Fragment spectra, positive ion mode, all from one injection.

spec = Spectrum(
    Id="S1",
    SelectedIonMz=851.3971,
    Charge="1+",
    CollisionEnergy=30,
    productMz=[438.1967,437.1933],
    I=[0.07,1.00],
    ion=["","C24H30NaO6+"]
)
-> Tentative composition C48H60NaO12+. It comes off at 1.1 min.

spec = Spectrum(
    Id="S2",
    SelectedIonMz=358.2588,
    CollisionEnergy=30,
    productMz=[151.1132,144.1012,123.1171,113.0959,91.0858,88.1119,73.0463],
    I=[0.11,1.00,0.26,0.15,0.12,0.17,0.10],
    ion=["","C7H14NO2+","C9H15+","C7H13O+","","C5H14N+",""]
)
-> Tentative composition C19H36NO5+. It comes off at 1.1 min.

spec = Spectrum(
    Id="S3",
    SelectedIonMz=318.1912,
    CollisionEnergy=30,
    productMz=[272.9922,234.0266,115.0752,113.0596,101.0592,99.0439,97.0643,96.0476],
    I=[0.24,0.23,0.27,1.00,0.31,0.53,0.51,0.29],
    ion=["","","C6H11O2+","C6H9O2+","C5H9O2+","C5H7O2+","C6H9O+",""]
)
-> Tentative composition C15H28NO6+. It comes off at 1.1 min.

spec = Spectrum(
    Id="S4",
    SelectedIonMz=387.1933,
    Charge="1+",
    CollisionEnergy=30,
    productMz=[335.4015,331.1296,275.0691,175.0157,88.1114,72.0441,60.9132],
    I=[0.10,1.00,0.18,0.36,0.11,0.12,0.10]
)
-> Losses from the precursor: C4H8 to 331.1296. Fragments with one fitting formula: 72.0441 C3H6NO+. It comes off at 1.1 min.

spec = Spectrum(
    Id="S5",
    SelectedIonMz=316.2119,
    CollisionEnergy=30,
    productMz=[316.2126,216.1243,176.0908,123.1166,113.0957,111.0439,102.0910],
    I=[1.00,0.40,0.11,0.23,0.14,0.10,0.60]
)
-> Fragments with one fitting formula: 123.1166 C9H15+, 113.0957 C7H13O+, 111.0439 C6H7O2+, 102.0910 C5H12NO+. It comes off at 1.1 min.

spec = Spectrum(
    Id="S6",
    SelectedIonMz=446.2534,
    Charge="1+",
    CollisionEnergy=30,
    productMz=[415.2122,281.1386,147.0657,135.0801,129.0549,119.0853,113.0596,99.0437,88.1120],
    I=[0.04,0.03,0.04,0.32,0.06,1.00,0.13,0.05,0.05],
    ion=["","","C6H11O4+","C9H11O+","C6H9O3+","C9H11+","C6H9O2+","C5H7O2+",""]
)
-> Ion C25H36NO6+, likely [M+NH4]+ of C25H32O6; structure open. It comes off at 1.1 min.
Structure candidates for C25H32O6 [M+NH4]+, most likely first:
  Cc1ccc(C2OC(C(O)CO)C3OC(c4ccc(C)c(C)c4)OC(C)C3O2)cc1C (13%)
  Cc1ccc(C2OC3COC(c4ccc(C(C)C)cc4)OC3C(C(O)CO)O2)cc1C (9%)
  Cc1ccc(C2OCC3OC(c4ccc(C(C)C)cc4)OC(C(O)CO)C3O2)cc1C (5%)
  something else (73%)

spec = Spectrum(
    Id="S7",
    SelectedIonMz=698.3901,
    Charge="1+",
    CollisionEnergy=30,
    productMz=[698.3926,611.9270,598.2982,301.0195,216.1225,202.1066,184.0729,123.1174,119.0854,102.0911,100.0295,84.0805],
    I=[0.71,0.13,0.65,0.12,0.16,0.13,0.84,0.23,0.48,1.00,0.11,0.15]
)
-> Fragments with one fitting formula: 119.0854 C9H11+, 102.0911 C5H12NO+, 84.0805 C5H10N+. It comes off at 1.1 min.

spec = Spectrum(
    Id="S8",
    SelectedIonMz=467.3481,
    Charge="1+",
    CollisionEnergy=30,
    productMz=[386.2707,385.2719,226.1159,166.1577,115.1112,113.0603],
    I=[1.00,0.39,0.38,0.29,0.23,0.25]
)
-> Tentative composition C26H47N2O5+. Another ion of the same compound would help confirm this. It comes off at 1.1 min.

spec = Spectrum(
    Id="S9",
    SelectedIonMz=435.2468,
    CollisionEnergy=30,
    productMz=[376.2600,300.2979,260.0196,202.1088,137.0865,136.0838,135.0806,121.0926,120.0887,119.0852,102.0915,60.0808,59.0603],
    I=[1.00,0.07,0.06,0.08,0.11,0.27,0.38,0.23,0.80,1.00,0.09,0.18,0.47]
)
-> Fragments with one fitting formula: 135.0806 C9H11O+, 119.0852 C9H11+, 102.0915 C5H12NO+, 60.0808 C3H10N+, 59.0603 C2H7N2+. The spectrum may be mixed. It comes off at 1.1 min.

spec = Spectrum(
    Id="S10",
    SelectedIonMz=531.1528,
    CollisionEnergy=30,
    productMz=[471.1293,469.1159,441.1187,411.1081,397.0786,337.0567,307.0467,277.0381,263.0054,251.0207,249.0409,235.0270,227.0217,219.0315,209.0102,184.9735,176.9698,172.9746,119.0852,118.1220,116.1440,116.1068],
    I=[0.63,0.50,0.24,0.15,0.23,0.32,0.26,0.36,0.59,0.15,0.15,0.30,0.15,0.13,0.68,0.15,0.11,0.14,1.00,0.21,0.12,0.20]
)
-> Fragments with one fitting formula: 119.0852 C9H11+, 118.1220 C6H16NO+, 116.1068 C6H14NO+. It comes off at 1.1 min.

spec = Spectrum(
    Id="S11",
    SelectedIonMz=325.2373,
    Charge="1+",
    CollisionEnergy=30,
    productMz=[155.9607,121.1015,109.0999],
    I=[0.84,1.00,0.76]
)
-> Ion formula C19H33O4+; adduct and structure open. This scan alone may not settle the call. It comes off at 1.1 min.

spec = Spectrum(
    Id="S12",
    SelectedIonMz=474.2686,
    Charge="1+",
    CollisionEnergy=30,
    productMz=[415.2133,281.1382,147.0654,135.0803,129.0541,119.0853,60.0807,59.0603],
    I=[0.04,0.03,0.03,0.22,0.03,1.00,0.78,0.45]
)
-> Fragments with one fitting formula: 135.0803 C9H11O+, 119.0853 C9H11+, 60.0807 C3H10N+, 59.0603 C2H7N2+. Tentative formulas, best first: C22H37N5NaO5+ (score 0.18, explains 95%). The spectrum may be mixed. It comes off at 1.1 min.

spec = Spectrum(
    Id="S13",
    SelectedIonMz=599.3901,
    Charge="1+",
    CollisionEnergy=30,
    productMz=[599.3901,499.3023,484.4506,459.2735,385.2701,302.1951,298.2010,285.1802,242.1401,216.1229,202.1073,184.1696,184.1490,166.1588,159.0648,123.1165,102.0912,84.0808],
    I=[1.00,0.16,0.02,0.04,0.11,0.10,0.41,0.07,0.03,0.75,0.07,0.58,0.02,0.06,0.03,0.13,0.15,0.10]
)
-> Fragments with one fitting formula: 166.1588 C11H20N+, 123.1165 C9H15+, 102.0912 C5H12NO+, 84.0808 C5H10N+. It comes off at 1.1 min.

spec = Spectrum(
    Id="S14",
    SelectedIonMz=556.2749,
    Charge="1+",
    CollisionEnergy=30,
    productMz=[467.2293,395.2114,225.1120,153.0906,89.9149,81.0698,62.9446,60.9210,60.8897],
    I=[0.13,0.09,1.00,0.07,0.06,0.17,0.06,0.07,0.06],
    ion=["C27H33NO6+•","","C12H17O4+","C9H13O2+","","C6H9+","","",""]
)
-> Ion C27H42NO11+, likely [M+NH4]+ of C27H38O11; structure open. It comes off at 1.1 min.
Structure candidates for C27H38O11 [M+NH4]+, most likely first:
  C=CC(=O)OCC(CC)(COCCC(=O)OCC(CC)(COC(=O)C=C)COC(=O)C=C)COC(=O)C=C (46%)
  C=CC(=O)OCCC(=O)OCC(CC)(COCC(CC)(COC(=O)C=C)COC(=O)C=C)COC(=O)C=C (in silico) (4%)
  something else (50%)

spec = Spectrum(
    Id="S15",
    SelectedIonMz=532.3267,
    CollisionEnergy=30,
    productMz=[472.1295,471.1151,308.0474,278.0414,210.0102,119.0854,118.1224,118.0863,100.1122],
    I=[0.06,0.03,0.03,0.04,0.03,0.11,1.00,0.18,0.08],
    ion=["","","","","","C9H11+","C6H16NO+","C5H12NO2+","C6H14N+"]
)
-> Tentative composition C30H46NO7+. Another ion of the same compound would help confirm this. It comes off at 1.1 min.

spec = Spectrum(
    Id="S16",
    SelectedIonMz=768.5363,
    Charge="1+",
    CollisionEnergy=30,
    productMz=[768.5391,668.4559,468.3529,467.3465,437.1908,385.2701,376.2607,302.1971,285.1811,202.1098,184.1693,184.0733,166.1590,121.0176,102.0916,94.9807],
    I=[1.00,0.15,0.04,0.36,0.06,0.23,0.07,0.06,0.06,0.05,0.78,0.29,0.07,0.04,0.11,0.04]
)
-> Fragments with one fitting formula: 166.1590 C11H20N+, 102.0916 C5H12NO+. It comes off at 1.1 min.

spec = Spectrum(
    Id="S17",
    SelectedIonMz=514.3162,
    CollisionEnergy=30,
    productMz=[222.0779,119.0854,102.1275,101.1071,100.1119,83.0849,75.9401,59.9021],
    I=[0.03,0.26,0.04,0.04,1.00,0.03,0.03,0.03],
    ion=["","C9H11+","","","C6H14N+","","",""]
)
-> Tentative composition C30H44NO6+. It comes off at 1.1 min.

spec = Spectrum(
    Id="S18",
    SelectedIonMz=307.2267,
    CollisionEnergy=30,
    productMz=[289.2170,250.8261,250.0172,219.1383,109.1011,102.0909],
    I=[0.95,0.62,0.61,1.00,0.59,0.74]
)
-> [M+H]+ of C19H30O3; best candidate, uncertain: Oxandrolone, CC12COC(=O)CC1CCC1C2CCC2(C)C1CCC2(C)O. It comes off at 1.1 min.

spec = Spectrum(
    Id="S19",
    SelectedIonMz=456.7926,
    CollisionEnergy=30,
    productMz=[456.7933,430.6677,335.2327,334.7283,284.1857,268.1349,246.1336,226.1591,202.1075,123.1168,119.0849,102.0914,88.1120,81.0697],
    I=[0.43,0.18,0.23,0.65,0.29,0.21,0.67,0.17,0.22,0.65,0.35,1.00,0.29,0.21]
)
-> Fragments with one fitting formula: 123.1168 C9H15+, 119.0849 C9H11+, 102.0914 C5H12NO+, 88.1120 C5H14N+, 81.0697 C6H9+. It comes off at 1.1 min.

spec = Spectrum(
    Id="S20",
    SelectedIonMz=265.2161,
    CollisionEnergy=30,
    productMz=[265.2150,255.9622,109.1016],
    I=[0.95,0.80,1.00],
    ion=["C17H29O2+ (precursor)","","C8H13+"]
)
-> Tentative composition C17H29O2+. This scan alone may not settle the call. It comes off at 1.1 min.

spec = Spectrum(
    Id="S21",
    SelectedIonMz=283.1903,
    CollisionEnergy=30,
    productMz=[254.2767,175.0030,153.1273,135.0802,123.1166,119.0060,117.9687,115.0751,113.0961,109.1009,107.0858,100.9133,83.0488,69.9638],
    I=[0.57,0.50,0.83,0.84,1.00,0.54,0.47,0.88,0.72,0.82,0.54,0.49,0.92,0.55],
    ion=["","","C10H17O+","C9H11O+","C9H15+","","","C6H11O2+","C7H13O+","C8H13+","C8H11+","","C5H7O+",""]
)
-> Ion formula C16H27O4+; adduct and structure open. This scan alone may not settle the call. The spectrum may be mixed. It comes off at 1.1 min.

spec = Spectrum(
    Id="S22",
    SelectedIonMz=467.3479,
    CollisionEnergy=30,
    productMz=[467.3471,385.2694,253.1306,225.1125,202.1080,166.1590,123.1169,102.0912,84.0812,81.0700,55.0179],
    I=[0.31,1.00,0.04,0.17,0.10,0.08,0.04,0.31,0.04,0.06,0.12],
    ion=["C26H47N2O5+ (precursor)","C20H37N2O5+","","C12H17O4+","C9H16NO4+","C11H20N+","","C5H12NO+","C5H10N+","C6H9+","C3H3O+"]
)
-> Tentative composition C26H47N2O5+. Another ion of the same compound would help confirm this. It comes off at 1.1 min.

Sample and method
MS platform: Thermo Orbitrap ID-X Tribrid
Study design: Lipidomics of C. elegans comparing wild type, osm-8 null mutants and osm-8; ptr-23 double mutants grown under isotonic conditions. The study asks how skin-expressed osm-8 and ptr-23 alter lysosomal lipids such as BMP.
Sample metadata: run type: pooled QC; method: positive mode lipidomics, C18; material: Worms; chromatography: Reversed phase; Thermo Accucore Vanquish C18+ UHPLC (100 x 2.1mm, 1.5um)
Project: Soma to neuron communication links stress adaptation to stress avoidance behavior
